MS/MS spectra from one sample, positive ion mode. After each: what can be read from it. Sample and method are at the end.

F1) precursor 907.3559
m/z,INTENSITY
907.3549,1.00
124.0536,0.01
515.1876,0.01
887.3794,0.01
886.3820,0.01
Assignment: Ion formula probably C42H60NaO20+. This scan alone may not settle the call. Elutes at 6.5 min.

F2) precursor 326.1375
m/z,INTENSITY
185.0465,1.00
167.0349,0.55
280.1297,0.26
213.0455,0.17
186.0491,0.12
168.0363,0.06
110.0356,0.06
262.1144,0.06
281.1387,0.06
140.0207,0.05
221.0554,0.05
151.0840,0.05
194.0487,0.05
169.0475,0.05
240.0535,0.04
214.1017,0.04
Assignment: Ion formula probably C19H20NO4+. This scan alone may not settle the call. Estimated probability 0.67. Elutes at 4.6 min.
Fragment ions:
  167.0349 C8H7O4+ (loss of C11H13N)
  185.0465 C11H7NO2+•

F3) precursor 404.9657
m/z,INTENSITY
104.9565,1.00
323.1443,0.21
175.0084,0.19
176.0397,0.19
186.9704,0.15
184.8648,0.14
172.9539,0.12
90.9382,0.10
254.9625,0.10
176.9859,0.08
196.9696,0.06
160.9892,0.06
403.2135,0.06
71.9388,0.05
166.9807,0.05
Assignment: Likely inorganic or metal-containing ion. Estimated probability 0.80. Elutes at 8.1 min.

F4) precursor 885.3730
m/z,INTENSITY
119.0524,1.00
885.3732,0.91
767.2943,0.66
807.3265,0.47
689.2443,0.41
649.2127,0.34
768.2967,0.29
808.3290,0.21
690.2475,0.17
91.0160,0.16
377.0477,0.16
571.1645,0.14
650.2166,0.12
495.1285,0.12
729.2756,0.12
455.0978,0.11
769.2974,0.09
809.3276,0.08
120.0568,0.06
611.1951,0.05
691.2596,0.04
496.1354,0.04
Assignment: Ion formula probably C42H61O20+. Another ion of the same compound would help confirm this. Elutes at 6.6 min.

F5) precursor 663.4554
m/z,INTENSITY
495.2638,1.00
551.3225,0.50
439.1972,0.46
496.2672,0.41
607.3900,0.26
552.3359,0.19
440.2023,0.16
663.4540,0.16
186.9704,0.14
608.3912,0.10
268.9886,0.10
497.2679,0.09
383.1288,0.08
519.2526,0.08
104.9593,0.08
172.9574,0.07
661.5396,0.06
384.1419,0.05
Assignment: Ion formula probably C42H64O4P+. This spectrum alone may not be enough to confirm it. Some main peaks are unassigned, so the spectrum may be mixed. Elutes at 8.5 min.

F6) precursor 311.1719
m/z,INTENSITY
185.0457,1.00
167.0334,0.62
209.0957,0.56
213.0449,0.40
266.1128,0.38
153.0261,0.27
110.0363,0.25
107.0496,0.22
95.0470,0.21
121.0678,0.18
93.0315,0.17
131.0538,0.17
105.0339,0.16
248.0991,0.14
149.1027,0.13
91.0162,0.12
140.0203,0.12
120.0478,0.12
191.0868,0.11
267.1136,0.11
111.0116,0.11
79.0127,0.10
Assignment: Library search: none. Candidate ion formulas, none certain: C14H23N4O4+ (score 0.09, explains 52%). Precursor loses C2H7N to 266.1128. By mass alone: 107.0496 C7H7O+. Elutes at 4.3 min.

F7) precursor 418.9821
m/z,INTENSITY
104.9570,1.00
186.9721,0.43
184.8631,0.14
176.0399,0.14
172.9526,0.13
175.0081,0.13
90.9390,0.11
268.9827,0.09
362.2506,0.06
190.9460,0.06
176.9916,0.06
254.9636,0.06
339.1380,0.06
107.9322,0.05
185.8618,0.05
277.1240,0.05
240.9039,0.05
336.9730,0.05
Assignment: Likely inorganic or metal-containing ion. Estimated probability 0.80. Elutes at 7.9 min.

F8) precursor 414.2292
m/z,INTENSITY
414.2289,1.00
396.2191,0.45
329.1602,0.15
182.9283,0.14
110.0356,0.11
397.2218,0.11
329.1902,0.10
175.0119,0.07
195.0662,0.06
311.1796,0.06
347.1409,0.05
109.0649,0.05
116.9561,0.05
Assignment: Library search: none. No confident formula. Precursor loses H2O to 396.2191. By mass alone: 109.0649 C7H9O+. Elutes at 4.8 min.

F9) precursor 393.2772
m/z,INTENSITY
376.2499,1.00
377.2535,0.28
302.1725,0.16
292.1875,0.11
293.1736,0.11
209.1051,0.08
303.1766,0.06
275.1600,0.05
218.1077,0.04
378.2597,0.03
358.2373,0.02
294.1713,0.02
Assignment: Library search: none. Candidate ion formulas, none certain: C22H37N2O4+ (score 0.59, explains 46%); C19H41N2O4S+ (score 0.23, explains 39%). If right, neutral C22H36N2O4, [M+H]+. If C22H37N2O4+: main product ions: 376.2499 C22H34NO4+, 293.1736 C17H25O4+. Precursor loses NH3 to 376.2499. Elutes at 4.4 min.

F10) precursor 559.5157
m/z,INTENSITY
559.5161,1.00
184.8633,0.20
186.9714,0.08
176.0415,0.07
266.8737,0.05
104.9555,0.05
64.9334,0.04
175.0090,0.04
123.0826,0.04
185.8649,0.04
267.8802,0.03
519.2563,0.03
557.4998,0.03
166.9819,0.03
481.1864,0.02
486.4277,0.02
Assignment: Likely inorganic or metal-containing ion. Estimated probability 0.80. Elutes at 7.5 min.

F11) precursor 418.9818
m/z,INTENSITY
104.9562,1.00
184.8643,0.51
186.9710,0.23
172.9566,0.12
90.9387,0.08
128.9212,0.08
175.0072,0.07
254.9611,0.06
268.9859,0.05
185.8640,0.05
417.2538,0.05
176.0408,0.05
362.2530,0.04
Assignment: Likely inorganic or metal-containing ion. Estimated probability 0.80. Elutes at 7.3 min.

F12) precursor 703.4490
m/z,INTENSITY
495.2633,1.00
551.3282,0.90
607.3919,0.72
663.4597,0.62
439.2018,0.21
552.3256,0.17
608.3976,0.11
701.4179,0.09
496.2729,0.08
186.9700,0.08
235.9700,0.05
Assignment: Ion formula probably C42H65NaO5P+. Estimated probability 0.87. Elutes at 8.4 min.
Fragment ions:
  607.3919 C38H56O4P+ (loss of C4H9NaO)

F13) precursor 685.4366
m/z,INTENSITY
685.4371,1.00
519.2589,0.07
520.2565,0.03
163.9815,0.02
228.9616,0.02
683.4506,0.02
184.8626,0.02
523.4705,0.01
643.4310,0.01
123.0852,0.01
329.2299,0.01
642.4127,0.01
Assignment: Ion formula probably C42H63NaO4P+. Another ion of the same compound would help confirm this. Elutes at 6.6 min.

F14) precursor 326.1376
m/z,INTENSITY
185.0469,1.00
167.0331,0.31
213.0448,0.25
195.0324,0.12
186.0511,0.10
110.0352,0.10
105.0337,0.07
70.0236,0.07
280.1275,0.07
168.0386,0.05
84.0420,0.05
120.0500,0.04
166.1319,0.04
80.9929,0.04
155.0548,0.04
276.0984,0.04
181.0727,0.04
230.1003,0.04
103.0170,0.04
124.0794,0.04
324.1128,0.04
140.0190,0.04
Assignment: Ion formula probably C19H20NO4+. This scan alone may not settle the call. Estimated probability 0.67. Elutes at 4.1 min.
Fragment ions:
  105.0337 C7H5O+
  110.0352 C6H6O2+•
  167.0331 C8H7O4+ (loss of C11H13N)
  185.0469 C11H7NO2+•

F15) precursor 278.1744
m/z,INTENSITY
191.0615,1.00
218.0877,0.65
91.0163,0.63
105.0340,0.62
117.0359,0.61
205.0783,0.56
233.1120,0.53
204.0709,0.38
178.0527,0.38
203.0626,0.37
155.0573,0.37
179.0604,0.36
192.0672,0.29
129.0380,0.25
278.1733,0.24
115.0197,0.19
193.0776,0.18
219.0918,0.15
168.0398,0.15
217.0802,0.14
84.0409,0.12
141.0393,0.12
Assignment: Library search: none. No confident formula. Elutes at 3.9 min.

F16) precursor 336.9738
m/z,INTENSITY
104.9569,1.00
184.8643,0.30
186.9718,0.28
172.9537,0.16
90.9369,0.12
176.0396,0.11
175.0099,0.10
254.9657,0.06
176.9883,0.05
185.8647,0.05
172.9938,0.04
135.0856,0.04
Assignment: Likely inorganic or metal-containing ion. Estimated probability 0.80. Elutes at 7.6 min.

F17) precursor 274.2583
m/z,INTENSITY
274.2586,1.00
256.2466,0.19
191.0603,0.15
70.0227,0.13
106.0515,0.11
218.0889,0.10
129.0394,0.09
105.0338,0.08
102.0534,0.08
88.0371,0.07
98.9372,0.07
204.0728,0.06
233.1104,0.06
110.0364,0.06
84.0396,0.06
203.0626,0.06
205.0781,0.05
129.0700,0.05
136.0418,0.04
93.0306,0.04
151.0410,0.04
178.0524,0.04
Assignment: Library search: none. No confident formula. Precursor loses H2O to 256.2466. Elutes at 4.3 min.

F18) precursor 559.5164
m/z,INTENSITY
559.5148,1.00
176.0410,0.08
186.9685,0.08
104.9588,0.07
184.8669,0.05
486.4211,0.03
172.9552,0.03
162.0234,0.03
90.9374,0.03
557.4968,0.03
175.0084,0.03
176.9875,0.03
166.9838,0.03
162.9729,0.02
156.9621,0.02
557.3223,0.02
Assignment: Likely inorganic or metal-containing ion. Estimated probability 0.80. Elutes at 8.1 min.

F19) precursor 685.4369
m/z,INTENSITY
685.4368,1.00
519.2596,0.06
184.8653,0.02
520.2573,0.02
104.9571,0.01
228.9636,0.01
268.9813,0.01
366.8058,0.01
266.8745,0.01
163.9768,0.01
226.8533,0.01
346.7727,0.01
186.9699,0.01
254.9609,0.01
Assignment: The ion is C42H63NaO4P+. Another ion of the same compound would help confirm this. Elutes at 7.0 min.

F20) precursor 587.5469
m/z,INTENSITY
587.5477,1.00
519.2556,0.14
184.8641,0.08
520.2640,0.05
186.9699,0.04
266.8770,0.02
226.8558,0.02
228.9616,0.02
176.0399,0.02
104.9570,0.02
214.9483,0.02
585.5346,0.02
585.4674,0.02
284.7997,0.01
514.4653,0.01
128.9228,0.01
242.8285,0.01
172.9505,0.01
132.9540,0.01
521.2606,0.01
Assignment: Likely inorganic or metal-containing ion. This scan alone may not settle the call. Estimated probability 0.78. Elutes at 7.0 min.

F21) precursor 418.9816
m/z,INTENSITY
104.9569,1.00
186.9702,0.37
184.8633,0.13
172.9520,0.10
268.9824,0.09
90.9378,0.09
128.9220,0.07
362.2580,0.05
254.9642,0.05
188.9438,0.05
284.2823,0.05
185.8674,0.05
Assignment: Likely inorganic or metal-containing ion. Estimated probability 0.80. Elutes at 6.3 min.

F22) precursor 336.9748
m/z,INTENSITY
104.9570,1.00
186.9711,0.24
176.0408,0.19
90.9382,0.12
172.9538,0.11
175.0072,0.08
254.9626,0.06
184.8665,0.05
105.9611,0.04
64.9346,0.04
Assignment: Likely inorganic or metal-containing ion. Estimated probability 0.80. Elutes at 8.2 min.

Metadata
Species: Paenibacillus
Mass spectrometer: impact HD
Study design: Paenibacillus cultures were grown in nutrient broth or BHI medium supplemented with coffee extracts or other additives (S1, S2) at several doses. Cultures were sampled at 48 h and 96 h to see how additives change the metabolome.
Run details: material: bacterial culture extract; medium: Nutrient Broth; time: 96 h; treatment: coffee extract
Title: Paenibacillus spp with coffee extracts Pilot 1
